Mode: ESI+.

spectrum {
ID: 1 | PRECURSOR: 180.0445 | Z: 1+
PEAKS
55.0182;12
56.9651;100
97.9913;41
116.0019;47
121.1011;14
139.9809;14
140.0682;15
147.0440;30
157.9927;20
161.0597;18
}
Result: Small ions: 55.0182 C3H3O+. No formula scored well. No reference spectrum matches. tR 217 s.

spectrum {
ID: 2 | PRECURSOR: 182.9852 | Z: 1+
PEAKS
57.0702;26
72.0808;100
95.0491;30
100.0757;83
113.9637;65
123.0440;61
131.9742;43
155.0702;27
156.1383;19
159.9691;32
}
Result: Probably not a sample metabolite as such: iron adduct ion, FeC5H7N2O2+. A better scan would help confirm this. Confidence 0.86. tR 217 s.

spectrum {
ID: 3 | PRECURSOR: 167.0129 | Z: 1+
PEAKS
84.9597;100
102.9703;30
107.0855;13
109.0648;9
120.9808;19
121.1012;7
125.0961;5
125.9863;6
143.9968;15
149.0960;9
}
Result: Reads as inorganic or metal-containing ion. Confidence 0.80. tR 192 s.

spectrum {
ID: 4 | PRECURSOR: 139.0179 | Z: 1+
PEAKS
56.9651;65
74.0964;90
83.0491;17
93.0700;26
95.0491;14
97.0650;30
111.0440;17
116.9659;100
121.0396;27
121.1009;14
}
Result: No formula scored well. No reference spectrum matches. tR 226 s.

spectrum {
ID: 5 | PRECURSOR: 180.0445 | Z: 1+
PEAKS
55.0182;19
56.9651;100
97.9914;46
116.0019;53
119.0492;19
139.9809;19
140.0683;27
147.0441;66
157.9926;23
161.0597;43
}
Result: Small ions: 55.0182 C3H3O+. No formula scored well. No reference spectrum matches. tR 205 s.

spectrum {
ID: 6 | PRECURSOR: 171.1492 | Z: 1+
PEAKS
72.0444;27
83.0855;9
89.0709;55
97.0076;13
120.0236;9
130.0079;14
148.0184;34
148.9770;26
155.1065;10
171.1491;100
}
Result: Tentatively 3-Cyclohexyl-1,1-dimethylurea, CN(C)C(=O)NC1CCCCC1 or a related isomer (C9H18N2O, [M+H]+). tR 212 s.

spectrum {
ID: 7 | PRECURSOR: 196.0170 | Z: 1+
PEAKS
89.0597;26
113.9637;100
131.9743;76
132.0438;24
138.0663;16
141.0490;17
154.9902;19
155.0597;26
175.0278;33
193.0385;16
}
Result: Probably not a sample metabolite as such: iron adduct ion, FeC6H10N3O+. Confidence 0.86. tR 206 s.

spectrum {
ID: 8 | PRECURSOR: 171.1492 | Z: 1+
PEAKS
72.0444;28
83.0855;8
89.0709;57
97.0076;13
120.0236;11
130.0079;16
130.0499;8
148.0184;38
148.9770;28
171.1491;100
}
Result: Tentatively 3-Cyclohexyl-1,1-dimethylurea, CN(C)C(=O)NC1CCCCC1 or a related isomer (C9H18N2O, [M+H]+). tR 223 s.

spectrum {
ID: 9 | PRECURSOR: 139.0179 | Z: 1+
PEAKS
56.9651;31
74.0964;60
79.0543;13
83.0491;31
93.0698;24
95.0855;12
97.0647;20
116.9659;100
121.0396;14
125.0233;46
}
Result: No formula scored well. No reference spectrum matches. tR 193 s.

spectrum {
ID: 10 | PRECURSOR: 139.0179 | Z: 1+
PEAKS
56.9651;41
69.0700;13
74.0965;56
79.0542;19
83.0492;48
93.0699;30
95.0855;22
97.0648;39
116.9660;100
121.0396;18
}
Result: No formula scored well. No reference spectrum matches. tR 204 s.

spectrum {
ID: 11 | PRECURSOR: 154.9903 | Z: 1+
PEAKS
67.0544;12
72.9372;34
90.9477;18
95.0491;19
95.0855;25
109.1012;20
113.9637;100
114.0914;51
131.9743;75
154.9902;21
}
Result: Probably not a sample metabolite as such: iron adduct ion, FeC4H7N2O+. Confidence 0.93. tR 207 s.

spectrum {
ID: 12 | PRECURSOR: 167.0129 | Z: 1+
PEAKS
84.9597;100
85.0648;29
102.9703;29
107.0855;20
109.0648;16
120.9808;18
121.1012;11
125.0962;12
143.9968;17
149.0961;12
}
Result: Probably not a sample metabolite as such: calcium adduct ion, CaC5H7N2O2+. Confidence 0.54. tR 203 s.

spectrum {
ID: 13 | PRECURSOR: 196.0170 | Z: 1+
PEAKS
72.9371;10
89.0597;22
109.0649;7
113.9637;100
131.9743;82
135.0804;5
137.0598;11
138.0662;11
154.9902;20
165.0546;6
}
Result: Probably not a sample metabolite as such: iron adduct ion, FeC6H10N3O+. Confidence 0.73. tR 191 s.

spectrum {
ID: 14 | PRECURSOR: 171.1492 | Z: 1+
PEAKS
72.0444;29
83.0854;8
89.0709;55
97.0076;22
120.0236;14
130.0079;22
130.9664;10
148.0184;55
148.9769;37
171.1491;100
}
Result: Ion formula probably C9H19N2O+. A better scan would help confirm this. tR 190 s.

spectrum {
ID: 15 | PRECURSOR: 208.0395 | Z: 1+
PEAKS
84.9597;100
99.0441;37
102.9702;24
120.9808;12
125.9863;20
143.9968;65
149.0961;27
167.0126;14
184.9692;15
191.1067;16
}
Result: No formula scored well. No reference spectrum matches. tR 224 s.

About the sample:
Instrument: Q Exactive
Run type: pooled QC
Method: C18 positive ESI Q Exactive Plus
Project: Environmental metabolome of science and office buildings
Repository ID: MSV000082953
